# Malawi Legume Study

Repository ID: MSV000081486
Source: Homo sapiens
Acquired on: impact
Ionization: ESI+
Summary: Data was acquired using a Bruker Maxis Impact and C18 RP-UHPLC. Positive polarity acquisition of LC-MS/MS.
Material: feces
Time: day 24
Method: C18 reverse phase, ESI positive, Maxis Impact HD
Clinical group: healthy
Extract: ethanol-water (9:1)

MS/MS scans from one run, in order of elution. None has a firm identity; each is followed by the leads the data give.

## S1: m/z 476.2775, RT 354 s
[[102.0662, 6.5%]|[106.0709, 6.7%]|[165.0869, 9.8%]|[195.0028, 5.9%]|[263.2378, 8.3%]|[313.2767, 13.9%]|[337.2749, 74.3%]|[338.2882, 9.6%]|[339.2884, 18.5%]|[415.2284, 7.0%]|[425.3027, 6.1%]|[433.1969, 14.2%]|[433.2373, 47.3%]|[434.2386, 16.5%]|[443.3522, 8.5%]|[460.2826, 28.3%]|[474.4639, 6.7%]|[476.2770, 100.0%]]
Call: The ion is C21H44NNaO7P+. A better scan would help confirm this.

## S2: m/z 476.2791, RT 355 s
[[155.1784, 13.2%] = C11H23+|[165.0925, 14.4%]|[172.9553, 10.5%]|[194.9995, 12.6%]|[216.0635, 17.4%]|[313.2744, 35.0%] = C19H37O3+|[314.2778, 11.4%]|[337.1963, 16.2%]|[337.2805, 64.1%]|[339.2758, 11.1%]|[355.2250, 11.7%] = C16H36O6P+|[397.1181, 10.2%]|[417.2422, 14.4%] = C21H38O6P+|[433.2358, 88.9%] = C19H39NaO7P+|[439.8203, 11.7%]|[460.2817, 16.5%]|[463.1182, 10.8%]|[476.2766, 100.0%] = C21H44NNaO7P+ (precursor)]
Call: Tentatively the lipid LPE 16:0 (C21H44NO7P, [M+Na]+). A better scan would help confirm this. Confidence 0.50.

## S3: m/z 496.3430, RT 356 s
[[86.1001, 2.4%]|[101.0735, 2.7%]|[124.9979, 6.0%]|[184.0739, 100.0%] = C5H15NO4P+|[185.0748, 10.1%]|[337.2147, 2.8%]|[496.3396, 36.2%] = C24H51NO7P+ (precursor)]
Call: The ion is C24H51NO7P+. A better scan would help confirm this. Confidence 0.96.

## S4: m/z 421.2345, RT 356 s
[[123.1211, 3.2%]|[146.9824, 8.8%] = C2H5NaO4P+|[162.9734, 1.7%]|[203.0455, 2.9%]|[221.0581, 11.8%]|[252.2689, 3.1%]|[267.2555, 1.7%]|[287.9663, 1.6%]|[316.8603, 2.0%]|[321.1463, 13.9%] = C12H27NaO6P+|[322.1346, 2.9%]|[337.2039, 1.6%]|[356.9087, 1.7%]|[396.2273, 2.0%]|[406.2908, 2.2%]|[419.1763, 3.3%]|[419.2266, 1.7%]|[421.2341, 100.0%] = C18H39NaO7P+ (precursor)]
Call: [M+Na]+ of C18H39O7P; best candidate, uncertain: Tri(butoxyethyl)phosphate, CCCCOCCOP(=O)(OCCOCCCC)OCCOCCCC. Likely class: Organic phosphoric acids and derivatives. Confidence 0.56.
Ranked candidates for C18H39O7P [M+Na]+: Tri(butoxyethyl)phosphate, CCCCOCCOP(=O)(OCCOCCCC)OCCOCCCC 0.63; none of these 0.37

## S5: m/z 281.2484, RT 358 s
[[81.0699, 23.7%] = C6H9+|[83.0851, 65.4%] = C6H11+|[95.0850, 24.1%] = C7H11+|[97.1014, 86.1%] = C7H13+|[109.1019, 21.8%] = C8H13+|[111.1161, 47.4%] = C8H15+|[123.1160, 23.0%] = C9H15+|[125.1320, 19.1%] = C9H17+|[133.1027, 23.5%]|[147.1170, 21.9%] = C11H15+|[161.1323, 17.2%]|[165.1262, 25.1%] = C11H17O+|[167.1433, 17.6%] = C11H19O+|[175.1479, 20.1%]|[179.1431, 27.2%] = C12H19O+|[245.2274, 83.2%] = C18H29+|[263.2377, 100.0%] = C18H31O+|[264.2401, 28.1%]]
Call: C18H33O2+; most likely C18H32O2 as [M+H]+. No structure assigned. Confidence 0.84.

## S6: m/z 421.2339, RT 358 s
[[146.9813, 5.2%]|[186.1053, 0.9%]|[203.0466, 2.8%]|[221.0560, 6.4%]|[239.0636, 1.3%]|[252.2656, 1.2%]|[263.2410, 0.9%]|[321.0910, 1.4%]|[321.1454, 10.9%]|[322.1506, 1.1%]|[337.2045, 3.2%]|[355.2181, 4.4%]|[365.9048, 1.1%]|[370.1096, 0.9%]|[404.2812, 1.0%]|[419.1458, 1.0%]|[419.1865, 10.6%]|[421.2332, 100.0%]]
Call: [M+Na]+ of C18H39O7P; best candidate, uncertain: Tri(butoxyethyl)phosphate, CCCCOCCOP(=O)(OCCOCCCC)OCCOCCCC.

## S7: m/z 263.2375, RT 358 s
[[81.0707, 15.7%] = C6H9+|[95.0868, 16.4%] = C7H11+|[96.0894, 3.6%]|[109.1014, 7.7%] = C8H13+|[119.0848, 4.2%] = C9H11+|[121.1016, 4.0%] = C9H13+|[123.1154, 4.8%]|[133.1016, 7.3%] = C10H13+|[135.1193, 5.8%]|[147.1190, 5.4%]|[161.1340, 5.5%]|[163.1479, 5.8%] = C12H19+|[165.1611, 7.5%]|[175.1498, 6.0%]|[179.1871, 5.3%]|[245.2265, 22.8%] = C18H29+|[246.2295, 5.3%]|[263.2365, 100.0%] = C18H31O+ (precursor)]
Call: C18H31O+; most likely C18H32O2 as [M+H-H2O]+. No structure assigned. Likely class: Fatty Acyls. Confidence 0.78.

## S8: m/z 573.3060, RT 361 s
[[85.1011, 11.9%] = C6H13+|[97.0622, 5.9%]|[97.1035, 5.1%]|[155.0094, 9.6%] = C3H8O5P+|[176.0918, 6.1%]|[230.9617, 6.8%]|[240.2480, 5.5%]|[242.1895, 4.9%]|[242.2810, 4.9%]|[311.2052, 6.4%] = C14H31O7+|[313.2109, 5.5%]|[313.2754, 100.0%] = C19H37O3+|[314.2719, 8.4%]|[315.0841, 4.9%]|[315.2861, 5.1%]|[317.0615, 7.8%] = C9H18O10P+|[537.2769, 7.8%]|[555.2934, 16.2%] = C25H48O11P+]
Call: Tentatively the lipid LPI 16:0 (C25H49O12P, [M+H]+). Confidence 0.58.

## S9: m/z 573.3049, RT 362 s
[[107.9687, 4.5%]|[155.0080, 11.4%]|[177.1036, 4.5%]|[193.0500, 4.2%] = C10H9O4+|[313.2171, 7.3%] = C21H29O2+|[313.2753, 100.0%] = C19H37O3+|[314.2732, 30.9%]|[335.0686, 6.3%]|[349.2386, 4.4%]|[393.2444, 7.6%]|[394.2386, 4.5%]|[405.0417, 4.4%]|[453.1891, 4.4%]|[531.5345, 4.9%]|[537.2892, 7.1%]|[555.3023, 9.8%]|[555.8094, 4.9%]|[556.2939, 6.4%]]
Call: Probably LPI 16:0, C25H49O12P, as [M+H]+. Confidence 0.74.

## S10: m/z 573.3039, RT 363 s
[[109.0284, 4.8%] = C6H5O2+|[154.9854, 2.2%]|[210.8899, 2.3%]|[235.0473, 2.3%]|[239.2368, 2.3%]|[257.2570, 2.4%]|[261.0057, 2.6%]|[307.1598, 2.3%]|[313.2758, 100.0%] = C19H37O3+|[314.2777, 17.7%]|[318.1016, 2.6%]|[335.0774, 3.9%]|[438.1765, 2.7%]|[447.0399, 4.0%]|[526.9981, 2.8%]|[537.2772, 2.9%]|[555.2860, 13.2%]|[571.3502, 4.8%]]
Call: Probably LPI 16:0, C25H49O12P, as [M+H]+. Confidence 0.74.

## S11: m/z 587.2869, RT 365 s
[[104.1076, 9.3%] = C5H14NO+|[180.1012, 34.6%] = C10H14NO2+|[225.1023, 8.7%] = C14H13N2O+|[285.1191, 10.5%] = C11H17N4O5+|[299.1360, 100.0%] = C12H19N4O5+|[300.1465, 26.5%]|[301.1558, 75.9%] = C17H21N2O3+|[303.1672, 11.0%] = C12H23N4O5+|[316.1288, 8.7%] = C16H18N3O4+|[326.8242, 9.3%]|[343.1746, 23.3%]|[344.1716, 16.3%]|[398.9821, 9.0%]|[464.1979, 9.3%]|[464.2261, 9.0%]|[465.2204, 16.9%] = C30H29N2O3+|[500.7837, 8.7%]|[587.2954, 15.7%]]
Call: Tentative composition C33H39N4O6+. Confidence 0.72.

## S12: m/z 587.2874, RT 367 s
[[180.1010, 17.8%] = C10H14NO2+|[236.7946, 5.3%]|[239.1146, 6.0%] = C10H15N4O3+|[249.0691, 5.7%]|[284.1129, 5.3%] = C13H18NO6+|[297.1239, 8.0%] = C17H17N2O3+|[299.1397, 100.0%] = C17H19N2O3+|[300.1422, 10.5%]|[301.1531, 28.3%]|[302.1592, 5.4%]|[303.1649, 5.8%] = C12H23N4O5+|[304.1734, 5.2%]|[343.1569, 4.9%]|[344.1783, 7.1%] = C22H22N3O+|[464.2144, 17.5%]|[465.2165, 6.3%]|[562.0522, 5.0%]|[587.2842, 8.4%] = C33H39N4O6+ (precursor)]
Call: Tentative composition C33H39N4O6+. Confidence 0.80.

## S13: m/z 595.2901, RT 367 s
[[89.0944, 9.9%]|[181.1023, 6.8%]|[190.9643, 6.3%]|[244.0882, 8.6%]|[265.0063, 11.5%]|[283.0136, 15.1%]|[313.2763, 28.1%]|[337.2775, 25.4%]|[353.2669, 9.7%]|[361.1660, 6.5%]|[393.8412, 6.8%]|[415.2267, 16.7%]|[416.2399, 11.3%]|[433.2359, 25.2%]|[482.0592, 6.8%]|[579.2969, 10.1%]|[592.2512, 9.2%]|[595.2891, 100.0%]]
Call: Tentative composition C25H49NaO12P+. Another ion of the same compound would help confirm this.

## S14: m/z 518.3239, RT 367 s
[[86.0946, 4.9%]|[104.1066, 43.3%] = C5H14NO+|[125.0007, 9.2%]|[136.9282, 5.1%]|[146.9805, 7.9%]|[184.0741, 36.9%]|[242.2798, 6.0%]|[259.1284, 4.0%]|[313.2736, 16.3%] = C19H37O3+|[314.2770, 4.4%]|[411.9590, 4.9%]|[459.2519, 61.3%] = C21H41NaO7P+|[460.2517, 15.6%]|[478.3329, 5.0%] = C24H49NO6P+|[515.3197, 36.1%]|[515.8266, 8.3%]|[516.3207, 10.3%]|[518.3264, 100.0%] = C24H50NNaO7P+ (precursor)]
Call: Probably LPC 16:0, C24H50NO7P, as [M+Na]+. Confidence 0.79.

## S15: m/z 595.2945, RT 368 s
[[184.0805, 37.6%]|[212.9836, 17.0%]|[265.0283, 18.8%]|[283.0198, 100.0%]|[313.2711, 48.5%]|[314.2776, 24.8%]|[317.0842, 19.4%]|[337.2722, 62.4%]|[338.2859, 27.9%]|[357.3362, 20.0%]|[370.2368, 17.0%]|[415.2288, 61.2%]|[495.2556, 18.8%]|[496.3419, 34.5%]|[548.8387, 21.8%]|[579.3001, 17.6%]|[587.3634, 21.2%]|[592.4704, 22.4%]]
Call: Precursor loses C6H12O6 to 415.2288. No confident formula. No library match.
